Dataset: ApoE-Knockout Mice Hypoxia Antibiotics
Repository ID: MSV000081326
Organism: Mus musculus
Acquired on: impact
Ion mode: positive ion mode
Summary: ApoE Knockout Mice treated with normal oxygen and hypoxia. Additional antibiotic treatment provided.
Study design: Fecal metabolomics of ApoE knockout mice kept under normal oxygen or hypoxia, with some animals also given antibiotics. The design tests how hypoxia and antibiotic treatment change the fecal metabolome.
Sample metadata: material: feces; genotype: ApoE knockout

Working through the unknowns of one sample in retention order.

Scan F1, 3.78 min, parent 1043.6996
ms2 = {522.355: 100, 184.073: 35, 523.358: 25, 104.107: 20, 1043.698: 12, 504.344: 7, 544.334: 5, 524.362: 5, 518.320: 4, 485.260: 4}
Composition C52H105N2O14P2+; not identified further. Much of the strong signal is not assigned to this ion.

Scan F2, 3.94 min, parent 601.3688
ms2 = {341.302: (100, "C21H41O3+"), 199.021: (64, "C6H8NaO6+"), 425.340: (58, "C29H45O2+"), 342.306: 41, 155.011: 29, 217.034: (28, "C8H9O7+"), 601.373: (19, "C33H54NaO8+ (precursor)"), 426.336: 18, 98.984: 16, 173.018: 15}
Likely formula C33H54O8 ([M+Na]+, ion C33H54NaO8+). A better scan would help confirm this. Estimated probability 0.71.

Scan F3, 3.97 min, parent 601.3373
ms2 = {341.304: (100, "C21H41O3+"), 155.013: 40, 199.021: 25, 342.308: 21, 425.342: 20, 145.102: 17, 98.985: 14, 426.331: 14, 217.031: 13, 95.083: 12}
A weak lead: LPI 18:0, C27H53O12P, [M+H]+. A better scan would help confirm this. Estimated probability 0.59.

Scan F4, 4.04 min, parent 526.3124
ms2 = {184.072: (100, "C5H15NO4P+"), 341.303: (50, "C21H41O3+"), 185.076: 10, 125.000: (9, "C2H6O4P+"), 354.298: (9, "C21H40NO3+"), 342.308: 8, 155.010: (7, "C3H8O5P+"), 104.106: (6, "C5H14NO+"), 173.021: (6, "C3H10O6P+"), 98.983: 6}
A weak lead: LPS 18:0, C24H48NO9P, [M+H]+. Estimated probability 0.54.

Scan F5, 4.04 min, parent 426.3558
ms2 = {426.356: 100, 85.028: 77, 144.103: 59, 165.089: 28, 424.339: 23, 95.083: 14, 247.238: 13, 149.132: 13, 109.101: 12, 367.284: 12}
Ion formula probably C25H48NO4+.

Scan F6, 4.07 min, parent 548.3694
ms2 = {184.073: (100, "C5H15NO4P+"), 341.299: 26, 461.260: 20, 548.367: (17, "C28H55NO7P+ (precursor)"), 146.981: 16, 487.278: 15, 207.999: (14, "C5H7NO6P+"), 185.077: 13, 189.984: 12, 104.107: (11, "C5H14NO+")}
A weak lead: LPC 20:2, C28H54NO7P, [M+H]+. Estimated probability 0.66.

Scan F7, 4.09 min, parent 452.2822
ms2 = {162.021: (100, "C5H8NO3S+"), 120.011: (38, "C3H6NO2S+"), 138.023: 32, 280.300: (32, "C19H38N+"), 93.068: 32, 121.101: (24, "C9H13+"), 95.084: (21, "C7H11+"), 120.995: (17, "C3H5O3S+"), 107.085: (15, "C8H11+"), 180.029: (13, "C8H6NO4+")}
[M+H]+ of C25H41NO4S; best candidate, uncertain: CC(=O)NC(CS(=O)CC=C(C)CCC=C(C)CCC=C(C)CCC=C(C)C)C(=O)O. Estimated probability 0.53.
Ranked candidates for C25H41NO4S [M+H]+: 0.53 CC(=O)NC(CS(=O)CC=C(C)CCC=C(C)CCC=C(C)CCC=C(C)C)C(=O)O; 0.47 none of these

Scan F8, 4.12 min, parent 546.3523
ms2 = {487.277: (100, "C23H45NaO7P+"), 184.073: 34, 146.980: 34, 341.305: 31, 488.281: 31, 104.106: (20, "C5H14NO+"), 461.265: 10, 546.352: (10, "C26H54NNaO7P+ (precursor)"), 443.251: (9, "C21H41NaO6P+"), 164.989: 8}
A weak lead: LPC 18:0, C26H54NO7P, [M+Na]+. Estimated probability 0.52.

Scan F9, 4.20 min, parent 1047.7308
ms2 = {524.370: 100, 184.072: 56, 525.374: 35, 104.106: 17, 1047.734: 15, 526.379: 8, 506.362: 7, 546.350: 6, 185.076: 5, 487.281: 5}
Composition C52H109N2O14P2+; not identified further. Much of the strong signal is not assigned to this ion.

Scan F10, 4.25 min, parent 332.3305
ms2 = {240.268: (100, "C16H34N+"), 91.053: (77, "C7H7+"), 332.330: (34, "C23H42N+ (precursor)"), 241.269: 19, 92.059: 6, 226.089: 6, 119.087: 5, 272.992: 5, 120.092: 4, 212.236: (4, "C14H30N+")}
Composition C23H42N+; not identified further. Likely class: Benzene and substituted derivatives. A better scan would help confirm this. Estimated probability 0.97.

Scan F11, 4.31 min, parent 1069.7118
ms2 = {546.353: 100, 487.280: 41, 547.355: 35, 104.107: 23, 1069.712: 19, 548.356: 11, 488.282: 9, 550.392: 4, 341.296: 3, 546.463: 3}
Composition C52H108N2NaO14P2+; not identified further. Much of the strong signal is not assigned to this ion.

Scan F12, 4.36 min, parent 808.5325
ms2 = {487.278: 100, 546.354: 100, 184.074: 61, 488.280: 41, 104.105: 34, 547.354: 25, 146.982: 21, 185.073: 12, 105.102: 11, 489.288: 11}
Small ions: 105.102 C4H13N2O+. No confident formula. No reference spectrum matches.

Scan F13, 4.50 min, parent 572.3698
ms2 = {513.295: (100, "C25H47NaO7P+"), 104.107: (19, "C5H14NO+"), 572.363: (18, "C28H56NNaO7P+ (precursor)"), 146.984: (18, "C4H4O4P+"), 367.317: 17, 515.308: (16, "C25H49NaO7P+"), 514.298: 14, 368.307: 9, 105.102: 9, 439.332: (8, "C26H48O3P+")}
A weak lead: LPC 20:1, C28H56NO7P, [M+Na]+. Estimated probability 0.59.

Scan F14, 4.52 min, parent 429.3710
ms2 = {165.091: (100, "C10H13O2+"), 166.094: 12, 205.123: 12, 85.027: (10, "C4H5O2+"), 137.096: (7, "C9H13O+"), 177.092: 7, 163.074: (6, "C10H11O2+"), 138.098: 6, 164.081: 5, 429.376: 5}
Composition C29H49O2+; not identified further. A better scan would help confirm this. Estimated probability 0.97.

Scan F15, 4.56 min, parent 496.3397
ms2 = {184.073: (100, "C5H15NO4P+"), 104.107: (25, "C5H14NO+"), 124.998: 18, 496.340: (11, "C24H51NO7P+ (precursor)"), 185.077: 9, 355.322: 9, 140.066: 8, 313.275: 7, 375.207: 6, 105.112: 5}
Composition C24H51NO7P+; not identified further. Likely class: Glycerophospholipids. A better scan would help confirm this. Estimated probability 0.98.

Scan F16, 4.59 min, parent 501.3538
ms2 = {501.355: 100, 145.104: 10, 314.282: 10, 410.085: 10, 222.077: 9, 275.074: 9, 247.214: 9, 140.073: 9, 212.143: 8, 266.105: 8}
Ion formula probably C29H50NaO5+. Another ion of the same compound would help confirm this.

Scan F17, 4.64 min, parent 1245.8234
ms2 = {165.091: (100, "C10H13O2+"), 429.373: (40, "C29H49O2+"), 166.094: 15, 430.373: 10, 341.121: (4, "C16H21O8+"), 605.405: 4, 179.107: 3, 141.019: 3, 205.120: 2, 342.127: 2}
Ion formula probably C70H117O18+. Likely class: Prenol lipids. Estimated probability 0.77.

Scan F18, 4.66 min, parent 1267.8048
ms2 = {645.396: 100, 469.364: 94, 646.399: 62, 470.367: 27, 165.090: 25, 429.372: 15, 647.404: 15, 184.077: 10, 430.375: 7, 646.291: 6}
Composition C70H116NaO18+; not identified further. Much of the strong signal is not assigned to this ion.

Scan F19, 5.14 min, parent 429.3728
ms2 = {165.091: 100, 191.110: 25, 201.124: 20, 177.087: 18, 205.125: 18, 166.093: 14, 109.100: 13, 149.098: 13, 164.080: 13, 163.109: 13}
Composition C29H49O2+; not identified further. Much of the strong signal is not assigned to this ion.

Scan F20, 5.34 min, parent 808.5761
ms2 = {184.072: 100, 146.981: (42, "C2H5NaO4P+"), 625.513: 11, 749.505: (8, "C41H75NaO8P+"), 806.561: 7, 125.000: 7, 747.495: 7, 623.504: (6, "C41H67O4+"), 808.581: (6, "C44H84NNaO8P+ (precursor)"), 626.522: 5}
Ion formula probably C44H84NNaO8P+. Likely class: Glycerophospholipids. A better scan would help confirm this. Estimated probability 0.79.

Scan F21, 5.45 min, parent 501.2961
ms2 = {501.295: (100, "C24H47NaO7P+ (precursor)"), 197.080: (10, "C10H13O4+"), 483.285: 6, 105.063: 5, 172.118: 5, 405.324: 5, 134.107: 5, 177.105: 5, 194.053: 4, 151.073: (4, "C7H12NaO2+")}
Ion formula probably C24H47NaO7P+. Another ion of the same compound would help confirm this. Estimated probability 0.68.

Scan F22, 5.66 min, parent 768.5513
ms2 = {184.072: (100, "C5H15NO4P+"), 768.546: (12, "C43H79NO8P+ (precursor)"), 146.981: 11, 709.486: 6, 185.078: 5, 563.494: 5, 194.055: 4, 164.992: 4, 626.518: 4, 341.302: 4}
Ion formula probably C43H79NO8P+.

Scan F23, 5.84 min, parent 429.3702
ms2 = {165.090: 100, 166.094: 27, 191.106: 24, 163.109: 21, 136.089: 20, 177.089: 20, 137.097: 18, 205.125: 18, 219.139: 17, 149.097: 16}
Ion formula probably C29H49O2+.

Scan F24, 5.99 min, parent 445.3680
ms2 = {165.090: (100, "C10H13O2+"), 166.096: 27, 191.109: 23, 205.120: (21, "C13H17O2+"), 137.096: (21, "C9H13O+"), 203.102: 16, 149.096: (13, "C10H13O+"), 177.091: (13, "C11H13O2+"), 123.080: (10, "C8H11O+"), 193.125: 10}
Ion formula probably C29H49O3+. Likely class: Prenol lipids. Estimated probability 0.88.

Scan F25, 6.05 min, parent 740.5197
ms2 = {184.073: (100, "C5H15NO4P+"), 146.982: 29, 681.442: (12, "C38H66O8P+"), 557.460: 12, 535.471: 10, 740.522: (9, "C41H75NO8P+ (precursor)"), 535.386: (8, "C32H56O4P+"), 164.012: 7, 159.120: 7, 185.078: 7}
Ion formula probably C41H75NO8P+.

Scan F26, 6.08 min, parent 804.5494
ms2 = {184.073: (100, "C5H15NO4P+"), 146.981: 30, 619.470: (17, "C41H63O4+"), 623.496: (8, "C34H72O7P+"), 802.540: 8, 620.467: 7, 743.464: 6, 804.539: 6, 744.460: 6, 745.474: (5, "C43H70O8P+")}
Likely the lipid PC 38:7 (C46H78NO8P, [M+H]+). Estimated probability 0.89.

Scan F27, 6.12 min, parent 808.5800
ms2 = {184.073: 100, 146.982: 32, 808.578: (11, "C44H84NNaO8P+ (precursor)"), 749.504: (10, "C41H75NaO8P+"), 625.517: 10, 185.077: 10, 806.565: 9, 623.502: (6, "C41H67O4+"), 603.531: 6, 164.990: 6}
Composition C44H84NNaO8P+; not identified further. Likely class: Glycerophospholipids. A better scan would help confirm this. Estimated probability 0.92.

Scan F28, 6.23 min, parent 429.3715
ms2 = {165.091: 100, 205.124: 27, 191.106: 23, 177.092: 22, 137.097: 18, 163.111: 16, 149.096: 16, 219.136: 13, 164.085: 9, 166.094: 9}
Composition C29H49O2+; not identified further. A better scan would help confirm this.

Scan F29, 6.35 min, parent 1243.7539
ms2 = {366.139: (100, "C14H24NO10+"), 204.085: (56, "C8H14NO5+"), 186.078: (32, "C11H10N2O+•"), 367.142: 13, 264.265: 13, 144.066: (10, "C9H8N2+•"), 518.494: 9, 138.053: 9, 168.063: 9, 537.480: 9}
[M+H]+ of C60H110N2O24; a weak lead is iGb4Cer t18:0/16:1, CCCCCCC=CCCCCCCCC(=O)NC(COC1OC(CO)C(OC2OC(CO)C(O)C(OC3OC(CO)C(O)C(OC4OC(CO)C(O)C(O)C4NC(C)=O)C3O)C2O)C(O)C1O)C(O)C(O)CCCCCCCCCCCCCC or something close to it. Likely class: Sphingolipids. A better scan would help confirm this. Estimated probability 0.51.

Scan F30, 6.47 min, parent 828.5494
ms2 = {184.074: (100, "C12H10NO+"), 645.485: 40, 828.551: (33, "C46H80NNaO8P+ (precursor)"), 769.480: 28, 146.982: (27, "C2H5NaO4P+"), 646.489: 13, 164.994: 11, 623.508: (10, "C36H73NaO4P+"), 185.083: 10, 643.469: 9}
Ion formula probably C46H80NNaO8P+. Likely class: Glycerophospholipids. Estimated probability 0.76.

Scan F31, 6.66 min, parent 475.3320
ms2 = {258.184: (100, "C17H24NO+"), 184.073: 28, 259.187: 25, 216.138: (13, "C14H18NO+"), 215.131: 9, 243.158: 9, 275.144: 8, 230.148: 7, 242.155: 7, 212.142: (5, "C15H18N+")}
Ion formula probably C31H43N2O2+. A better scan would help confirm this. Estimated probability 0.74.

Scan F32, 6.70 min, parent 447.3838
ms2 = {165.091: (100, "C10H13O2+"), 165.056: 18, 166.090: 15, 184.074: 12, 154.096: 9, 164.084: 9, 135.110: 9, 445.230: 8, 137.056: 8, 167.090: 8}
Ion formula probably C29H51O3+. Likely class: Prenol lipids. Estimated probability 0.80.
Ranked candidates for C29H50O3 [M+H]+: 0.28 13-hydroxy-alpha-tocopherol, Cc1c(C)c2c(c(C)c1O)CCC(C)(CCCC(C)CCCC(C)CCCC(C)CO)O2; 0.24 Cc1c(C)c2c(c(C)c1O)CCC(C)(CCCC(C)CC(O)CC(C)CCCC(C)C)O2; 0.04 Cc1c(C)c2c(c(C)c1O)CCC(C)(CCCCCCCCCCCCCCCCO)O2; 0.03 Cc1c(C)c2c(c(C)c1O)CCC(C)(CCCC(C)CCCC(C)CCC(O)C(C)C)O2; 0.03 Cc1c(C)c2c(c(C)c1O)CCC(C)(COCCC(C)CCCC(C)CCCC(C)C)O2; 0.38 none of these

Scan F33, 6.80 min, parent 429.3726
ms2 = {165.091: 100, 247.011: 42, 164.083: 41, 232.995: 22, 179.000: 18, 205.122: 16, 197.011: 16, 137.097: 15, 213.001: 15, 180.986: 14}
Composition C29H49O2+; not identified further.

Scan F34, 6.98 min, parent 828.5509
ms2 = {645.486: 100, 146.982: (53, "C2H5NaO4P+"), 184.073: 53, 646.487: 42, 769.483: 42, 828.545: (39, "C46H80NNaO8P+ (precursor)"), 623.507: (20, "C36H73NaO4P+"), 86.099: 16, 770.478: (14, "C43H72NaO8P+•"), 109.103: 14}
Likely formula C46H80NO8P ([M+Na]+, ion C46H80NNaO8P+). Likely class: Glycerophospholipids. Estimated probability 0.76.
